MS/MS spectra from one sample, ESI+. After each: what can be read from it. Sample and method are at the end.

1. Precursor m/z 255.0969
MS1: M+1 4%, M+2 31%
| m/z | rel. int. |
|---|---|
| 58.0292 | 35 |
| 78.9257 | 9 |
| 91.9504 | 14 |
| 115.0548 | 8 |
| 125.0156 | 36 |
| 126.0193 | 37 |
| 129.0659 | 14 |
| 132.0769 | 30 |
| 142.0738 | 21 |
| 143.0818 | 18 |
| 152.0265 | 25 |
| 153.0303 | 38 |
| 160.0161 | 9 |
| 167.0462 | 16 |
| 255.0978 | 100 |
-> Tentative composition C13H17ClNO2+. The selected precursor is its M+1 isotope peak. Retention time: 2.5 min. Collision energy 53.

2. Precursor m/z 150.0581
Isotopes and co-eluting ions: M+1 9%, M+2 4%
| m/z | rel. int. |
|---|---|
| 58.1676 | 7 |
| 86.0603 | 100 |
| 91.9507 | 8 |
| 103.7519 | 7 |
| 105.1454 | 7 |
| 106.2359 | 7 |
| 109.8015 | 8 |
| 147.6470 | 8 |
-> Likely formula C5H11NO2S ([M+H]+, ion C5H12NO2S+). Retention time: 2.5 min. Collision energy 53.
Peaks:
86.0603 = C4H8NO+ (CH4OS lost)

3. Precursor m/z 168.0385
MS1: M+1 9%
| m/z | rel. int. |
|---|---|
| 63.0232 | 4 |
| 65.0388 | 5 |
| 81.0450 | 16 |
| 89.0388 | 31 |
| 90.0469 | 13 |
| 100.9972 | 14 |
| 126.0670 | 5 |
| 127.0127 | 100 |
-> Composition C9H9ClN+; not identified further. The selected precursor is its M+2 isotope peak. Retention time: 2.5 min. Collision energy 53.

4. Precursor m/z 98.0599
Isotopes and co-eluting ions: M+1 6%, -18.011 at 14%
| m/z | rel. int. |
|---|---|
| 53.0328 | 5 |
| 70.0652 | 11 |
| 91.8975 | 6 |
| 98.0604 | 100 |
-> Likely formula C5H7NO ([M+H]+, ion C5H8NO+). Retention time: 2.6 min. Collision energy 53.
Candidates, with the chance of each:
Proline, O=C(O)C1CCCN1 as [M+H-H2O]+ (0.11)
5-methyl-2,3-dihydropyrrol-4-one, CC1=NCCC1=O as [M+H]+ (0.04)
other (0.85)
Peaks:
98.0604 = precursor
70.0652 = C4H8N+ (CO lost)

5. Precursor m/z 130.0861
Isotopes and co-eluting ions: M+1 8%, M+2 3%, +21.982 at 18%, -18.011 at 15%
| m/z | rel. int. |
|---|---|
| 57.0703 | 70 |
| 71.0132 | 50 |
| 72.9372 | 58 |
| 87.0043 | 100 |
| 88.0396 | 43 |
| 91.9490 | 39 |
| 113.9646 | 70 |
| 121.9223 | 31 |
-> Tentative composition C6H12NO2+. Much of the strong signal is not assigned to this ion. Retention time: 2.6 min. Collision energy 53.

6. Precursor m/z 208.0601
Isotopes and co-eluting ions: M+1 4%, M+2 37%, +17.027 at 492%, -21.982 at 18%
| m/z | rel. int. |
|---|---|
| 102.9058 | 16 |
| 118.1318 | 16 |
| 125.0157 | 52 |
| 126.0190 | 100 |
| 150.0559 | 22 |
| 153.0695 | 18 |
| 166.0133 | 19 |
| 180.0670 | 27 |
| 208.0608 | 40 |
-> Composition C12H12ClO+; not identified further. The selected precursor is its M+1 isotope peak. Retention time: 2.6 min. Collision energy 53.

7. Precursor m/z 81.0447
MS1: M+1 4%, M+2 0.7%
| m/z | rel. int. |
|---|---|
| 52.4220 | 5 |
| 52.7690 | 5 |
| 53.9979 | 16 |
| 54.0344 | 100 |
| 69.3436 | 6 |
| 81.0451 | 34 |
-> Likely formula C4H4N2 ([M+H]+, ion C4H5N2+). Retention time: 2.6 min. Collision energy 53.
Candidates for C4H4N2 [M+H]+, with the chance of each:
Pyrimidine, c1cncnc1 (0.29)
Pyridazine, c1ccnnc1 (0.07)
Pyrazine, c1cnccn1 (0.07)
other (0.57)
Peaks:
81.0451 = precursor
54.0344 = C3H4N+ (HCN lost)

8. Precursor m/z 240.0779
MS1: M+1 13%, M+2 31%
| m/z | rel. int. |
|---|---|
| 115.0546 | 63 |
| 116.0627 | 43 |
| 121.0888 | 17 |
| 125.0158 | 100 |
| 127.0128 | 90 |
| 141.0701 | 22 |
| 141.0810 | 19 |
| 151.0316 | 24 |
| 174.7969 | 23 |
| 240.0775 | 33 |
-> Tentatively Hydroxynorketamine, NC1(c2ccccc2Cl)CCCC(O)C1=O (C12H14ClNO2, [M+H]+). Retention time: 2.6 min. Collision energy 53.
Candidates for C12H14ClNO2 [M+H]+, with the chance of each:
Hydroxynorketamine, NC1(c2ccccc2Cl)CCCC(O)C1=O (0.52)
other (0.48)
Peaks:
240.0775 = precursor
151.0316 = C9H8Cl+ (C3H7NO2 lost)
141.0701 = C11H9+ (CH6ClNO2 lost)
125.0158 = C7H6Cl+ (C5H9NO2 lost)
121.0888 = C8H11N+•
116.0627 = C9H8+•
115.0546 = C9H7+ (C3H8ClNO2 lost)

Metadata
Sample origin: Rattus norvegicus
Mass spectrometer: Thermo Q Exactive Orbitrap
Study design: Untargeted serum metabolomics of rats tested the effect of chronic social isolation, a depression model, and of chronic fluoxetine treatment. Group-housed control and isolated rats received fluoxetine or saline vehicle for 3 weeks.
Time: 3 weeks treatment
Treatment: fluoxetine
Dose: 15 mg/kg/day
Material: serum
Health: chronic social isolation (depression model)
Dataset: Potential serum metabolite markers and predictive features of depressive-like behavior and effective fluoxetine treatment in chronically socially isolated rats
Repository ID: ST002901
